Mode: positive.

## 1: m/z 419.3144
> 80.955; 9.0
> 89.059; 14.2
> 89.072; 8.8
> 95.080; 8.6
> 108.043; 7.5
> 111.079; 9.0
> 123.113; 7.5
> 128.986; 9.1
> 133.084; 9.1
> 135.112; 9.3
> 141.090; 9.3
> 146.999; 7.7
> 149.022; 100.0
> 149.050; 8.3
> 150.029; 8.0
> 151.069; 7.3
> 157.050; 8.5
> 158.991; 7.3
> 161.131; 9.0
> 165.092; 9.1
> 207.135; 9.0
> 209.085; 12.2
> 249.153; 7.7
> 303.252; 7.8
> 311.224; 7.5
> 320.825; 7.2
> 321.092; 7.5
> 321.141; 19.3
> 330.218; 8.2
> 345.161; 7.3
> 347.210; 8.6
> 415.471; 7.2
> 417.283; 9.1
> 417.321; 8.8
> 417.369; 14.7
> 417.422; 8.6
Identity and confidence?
Tentative composition C26H43O4+. Likely class: Benzene and substituted derivatives. Estimated probability 0.87. Retention 10.2 min.
Peak assignments: 141.090 C8H13O2+; 149.022 C8H5O3+; 157.050 C7H9O4+; 165.092 C10H13O2+; 303.252 C17H35O4+

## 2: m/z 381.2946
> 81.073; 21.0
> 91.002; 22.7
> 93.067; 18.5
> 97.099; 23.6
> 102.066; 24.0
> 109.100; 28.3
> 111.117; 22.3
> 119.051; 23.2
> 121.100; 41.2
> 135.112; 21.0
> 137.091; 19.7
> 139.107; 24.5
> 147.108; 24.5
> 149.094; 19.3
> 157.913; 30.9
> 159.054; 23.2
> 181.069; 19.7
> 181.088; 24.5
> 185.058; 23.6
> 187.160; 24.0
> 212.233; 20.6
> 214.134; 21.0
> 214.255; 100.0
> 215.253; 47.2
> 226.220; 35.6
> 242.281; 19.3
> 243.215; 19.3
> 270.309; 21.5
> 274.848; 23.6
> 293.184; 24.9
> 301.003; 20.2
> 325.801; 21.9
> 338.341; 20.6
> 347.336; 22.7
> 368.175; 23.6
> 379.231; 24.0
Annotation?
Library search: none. Formula: undetermined. Fragments with one fitting formula: 135.112 C5H15N2O2+, 121.100 C9H13+, 111.117 C8H15+, 102.066 C3H8N3O+. Retention 9.2 min.

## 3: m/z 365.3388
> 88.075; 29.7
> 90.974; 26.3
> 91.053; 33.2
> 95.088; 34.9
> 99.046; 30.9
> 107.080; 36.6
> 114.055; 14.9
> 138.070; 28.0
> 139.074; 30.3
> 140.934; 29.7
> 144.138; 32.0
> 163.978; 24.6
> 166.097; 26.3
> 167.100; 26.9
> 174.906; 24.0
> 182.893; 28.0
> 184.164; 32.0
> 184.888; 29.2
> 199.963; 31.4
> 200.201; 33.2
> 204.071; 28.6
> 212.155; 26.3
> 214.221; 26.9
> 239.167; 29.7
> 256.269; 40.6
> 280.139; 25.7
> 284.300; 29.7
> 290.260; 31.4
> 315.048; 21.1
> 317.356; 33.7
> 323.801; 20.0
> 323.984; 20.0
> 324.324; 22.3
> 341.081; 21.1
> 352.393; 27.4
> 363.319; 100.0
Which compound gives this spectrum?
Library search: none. Formula: undetermined. Fragments with one fitting formula: 114.055 C5H8NO2+, 107.080 C3H11N2O2+, 88.075 C4H10NO+. Retention 10.6 min.

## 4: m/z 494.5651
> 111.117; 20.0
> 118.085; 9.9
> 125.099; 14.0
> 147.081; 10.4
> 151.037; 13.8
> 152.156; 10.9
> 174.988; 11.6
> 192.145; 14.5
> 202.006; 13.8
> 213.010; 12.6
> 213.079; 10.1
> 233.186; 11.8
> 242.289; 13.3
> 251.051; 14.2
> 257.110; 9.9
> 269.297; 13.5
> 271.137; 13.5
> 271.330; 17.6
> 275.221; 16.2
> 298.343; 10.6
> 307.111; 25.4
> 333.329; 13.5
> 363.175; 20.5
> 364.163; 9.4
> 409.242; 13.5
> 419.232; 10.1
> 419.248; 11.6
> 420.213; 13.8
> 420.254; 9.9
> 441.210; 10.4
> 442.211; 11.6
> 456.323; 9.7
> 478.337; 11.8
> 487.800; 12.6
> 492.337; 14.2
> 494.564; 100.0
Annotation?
Tentative composition C34H72N+. Much of the strong signal is not assigned to this ion. Retention 8.7 min.

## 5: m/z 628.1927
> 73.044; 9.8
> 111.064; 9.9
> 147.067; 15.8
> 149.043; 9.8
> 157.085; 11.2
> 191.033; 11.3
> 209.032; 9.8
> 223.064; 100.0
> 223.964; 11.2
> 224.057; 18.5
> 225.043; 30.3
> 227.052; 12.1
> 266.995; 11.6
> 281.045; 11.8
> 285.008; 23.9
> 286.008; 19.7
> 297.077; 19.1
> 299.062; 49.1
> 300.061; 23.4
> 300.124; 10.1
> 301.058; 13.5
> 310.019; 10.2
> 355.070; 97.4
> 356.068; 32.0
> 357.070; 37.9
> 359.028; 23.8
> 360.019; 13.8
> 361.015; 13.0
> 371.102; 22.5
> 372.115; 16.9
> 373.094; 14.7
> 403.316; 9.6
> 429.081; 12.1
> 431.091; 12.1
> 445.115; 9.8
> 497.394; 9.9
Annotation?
Likely siloxane background ion. Estimated probability 0.95. Retention 9.6 min.

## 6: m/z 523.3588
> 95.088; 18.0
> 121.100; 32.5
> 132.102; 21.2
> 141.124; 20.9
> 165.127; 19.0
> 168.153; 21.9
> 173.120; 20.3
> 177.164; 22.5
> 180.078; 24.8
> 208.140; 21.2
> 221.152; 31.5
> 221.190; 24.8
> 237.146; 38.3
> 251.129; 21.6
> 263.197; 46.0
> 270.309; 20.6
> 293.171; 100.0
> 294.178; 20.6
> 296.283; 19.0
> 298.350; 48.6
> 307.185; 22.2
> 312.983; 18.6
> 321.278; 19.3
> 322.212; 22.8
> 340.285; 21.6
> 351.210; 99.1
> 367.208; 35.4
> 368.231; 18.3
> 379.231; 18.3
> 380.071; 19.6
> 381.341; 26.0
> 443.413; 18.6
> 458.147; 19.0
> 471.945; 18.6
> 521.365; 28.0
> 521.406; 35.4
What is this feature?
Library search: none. Formula: undetermined. Fragments with one fitting formula: 132.102 C6H14NO2+, 121.100 C9H13+. Retention 9.8 min.

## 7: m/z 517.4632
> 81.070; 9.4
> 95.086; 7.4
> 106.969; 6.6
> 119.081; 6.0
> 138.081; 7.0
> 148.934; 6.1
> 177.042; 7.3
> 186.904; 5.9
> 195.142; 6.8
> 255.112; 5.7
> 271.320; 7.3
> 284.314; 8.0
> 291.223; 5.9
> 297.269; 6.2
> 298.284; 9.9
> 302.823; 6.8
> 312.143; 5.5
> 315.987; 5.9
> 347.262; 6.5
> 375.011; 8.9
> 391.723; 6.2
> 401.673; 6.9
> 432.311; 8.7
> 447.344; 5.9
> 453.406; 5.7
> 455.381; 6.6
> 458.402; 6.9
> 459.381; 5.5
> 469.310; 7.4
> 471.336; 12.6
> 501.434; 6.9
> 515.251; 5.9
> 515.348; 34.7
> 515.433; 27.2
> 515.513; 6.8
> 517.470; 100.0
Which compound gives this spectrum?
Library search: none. Formula: undetermined. Fragments with one fitting formula: 119.081 C4H11N2O2+, 95.086 C7H11+, 81.070 C6H9+. Retention 11.1 min.

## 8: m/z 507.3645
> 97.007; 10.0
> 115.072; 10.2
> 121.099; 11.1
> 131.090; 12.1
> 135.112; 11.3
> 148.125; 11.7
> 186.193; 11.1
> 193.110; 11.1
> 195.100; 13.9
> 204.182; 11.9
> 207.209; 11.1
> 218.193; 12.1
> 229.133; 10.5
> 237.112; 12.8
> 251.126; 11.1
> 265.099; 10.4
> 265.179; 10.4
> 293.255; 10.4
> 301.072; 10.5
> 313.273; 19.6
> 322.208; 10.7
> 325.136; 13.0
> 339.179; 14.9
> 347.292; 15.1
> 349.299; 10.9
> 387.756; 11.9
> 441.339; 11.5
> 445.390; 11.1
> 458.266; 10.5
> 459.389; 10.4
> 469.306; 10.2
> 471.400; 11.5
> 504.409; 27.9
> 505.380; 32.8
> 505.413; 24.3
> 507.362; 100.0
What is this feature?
Tentative composition C28H52NaO6+. This spectrum alone may not be enough to confirm it. Retention 9.8 min.

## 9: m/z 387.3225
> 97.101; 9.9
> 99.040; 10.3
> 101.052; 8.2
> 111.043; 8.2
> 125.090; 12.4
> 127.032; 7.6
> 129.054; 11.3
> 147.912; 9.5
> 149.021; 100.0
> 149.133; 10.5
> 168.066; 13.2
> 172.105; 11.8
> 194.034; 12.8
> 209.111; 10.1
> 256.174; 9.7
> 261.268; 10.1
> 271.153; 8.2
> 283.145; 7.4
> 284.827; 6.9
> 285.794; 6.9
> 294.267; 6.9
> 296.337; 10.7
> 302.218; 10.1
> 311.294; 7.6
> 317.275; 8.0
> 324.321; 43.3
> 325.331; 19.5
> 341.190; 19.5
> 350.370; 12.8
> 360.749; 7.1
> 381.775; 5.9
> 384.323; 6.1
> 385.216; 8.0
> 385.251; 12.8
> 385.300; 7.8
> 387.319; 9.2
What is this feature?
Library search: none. Formula: undetermined. Fragments with one fitting formula: 149.133 C11H17+, 97.101 C7H13+. Retention 9.9 min.

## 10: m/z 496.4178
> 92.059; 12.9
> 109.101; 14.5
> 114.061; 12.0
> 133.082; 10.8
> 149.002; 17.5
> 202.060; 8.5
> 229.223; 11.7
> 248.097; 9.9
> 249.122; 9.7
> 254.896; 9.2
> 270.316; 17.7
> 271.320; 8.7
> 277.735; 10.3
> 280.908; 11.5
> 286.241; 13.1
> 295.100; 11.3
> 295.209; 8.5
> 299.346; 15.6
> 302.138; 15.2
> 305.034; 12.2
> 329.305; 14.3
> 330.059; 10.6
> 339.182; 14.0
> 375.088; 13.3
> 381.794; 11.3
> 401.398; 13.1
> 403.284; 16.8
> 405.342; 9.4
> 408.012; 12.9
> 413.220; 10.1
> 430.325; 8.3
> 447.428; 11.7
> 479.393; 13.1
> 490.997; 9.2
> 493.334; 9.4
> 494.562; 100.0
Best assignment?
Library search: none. Formula: undetermined. Mass differences fit NH3 to 479.393. Fragments with one fitting formula: 109.101 C8H13+. Retention 8.6 min.

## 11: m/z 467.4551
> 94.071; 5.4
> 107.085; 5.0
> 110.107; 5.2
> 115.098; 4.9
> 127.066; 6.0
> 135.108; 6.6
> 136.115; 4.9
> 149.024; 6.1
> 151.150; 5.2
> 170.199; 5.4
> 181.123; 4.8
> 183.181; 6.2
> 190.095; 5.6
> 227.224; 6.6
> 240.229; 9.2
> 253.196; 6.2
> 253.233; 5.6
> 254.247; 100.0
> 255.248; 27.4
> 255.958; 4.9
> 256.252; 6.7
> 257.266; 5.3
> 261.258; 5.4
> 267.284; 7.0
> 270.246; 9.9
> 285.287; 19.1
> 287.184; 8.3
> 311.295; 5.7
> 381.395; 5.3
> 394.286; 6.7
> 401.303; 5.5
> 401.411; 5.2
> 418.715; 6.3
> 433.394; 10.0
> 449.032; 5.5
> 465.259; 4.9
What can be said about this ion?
Tentative composition C29H59N2O2+. Estimated probability 0.58. Retention 10.3 min.
Peak assignments: 107.085 C8H11+; 181.123 C11H17O2+; 254.247 C16H32NO+; 311.295 C20H39O2+; 401.411 C24H53N2O2+ (C5H6 lost)

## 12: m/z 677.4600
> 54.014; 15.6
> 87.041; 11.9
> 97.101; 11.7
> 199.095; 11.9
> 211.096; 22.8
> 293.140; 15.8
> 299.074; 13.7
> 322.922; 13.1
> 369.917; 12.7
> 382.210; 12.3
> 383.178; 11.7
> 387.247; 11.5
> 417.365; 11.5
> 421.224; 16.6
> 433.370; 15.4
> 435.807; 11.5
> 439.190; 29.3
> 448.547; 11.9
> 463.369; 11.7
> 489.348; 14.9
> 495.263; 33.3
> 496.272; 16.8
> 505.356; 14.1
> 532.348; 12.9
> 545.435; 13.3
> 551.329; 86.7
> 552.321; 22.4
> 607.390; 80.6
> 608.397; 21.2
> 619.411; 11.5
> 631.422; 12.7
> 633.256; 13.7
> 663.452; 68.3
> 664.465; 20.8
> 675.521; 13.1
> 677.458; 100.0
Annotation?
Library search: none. Formula: undetermined. Mass differences fit C2H6O to 631.422. Fragments with one fitting formula: 97.101 C7H13+. Retention 10.2 min.

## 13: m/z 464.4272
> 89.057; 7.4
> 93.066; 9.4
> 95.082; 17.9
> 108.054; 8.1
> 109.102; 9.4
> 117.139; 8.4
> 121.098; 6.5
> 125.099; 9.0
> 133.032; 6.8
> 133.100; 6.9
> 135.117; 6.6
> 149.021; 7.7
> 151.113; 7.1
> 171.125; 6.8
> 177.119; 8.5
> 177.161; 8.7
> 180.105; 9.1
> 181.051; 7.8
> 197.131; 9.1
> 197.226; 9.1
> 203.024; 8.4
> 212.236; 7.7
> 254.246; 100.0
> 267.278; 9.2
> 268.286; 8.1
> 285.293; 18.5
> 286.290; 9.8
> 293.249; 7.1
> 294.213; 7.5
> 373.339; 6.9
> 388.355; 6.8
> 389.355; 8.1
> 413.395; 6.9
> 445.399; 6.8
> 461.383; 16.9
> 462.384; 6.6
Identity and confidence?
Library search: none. Formula: undetermined. Fragments with one fitting formula: 135.117 C10H15+, 133.100 C10H13+, 117.139 C6H17N2+, 109.102 C8H13+. Retention 10.2 min.

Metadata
Organism: Mus musculus
Acquired on: maXis
Health: healthy
Extract: ethanol-water (9:1)
Method: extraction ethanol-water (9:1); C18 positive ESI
Sex: female
Genotype: specific pathogen free
Dataset: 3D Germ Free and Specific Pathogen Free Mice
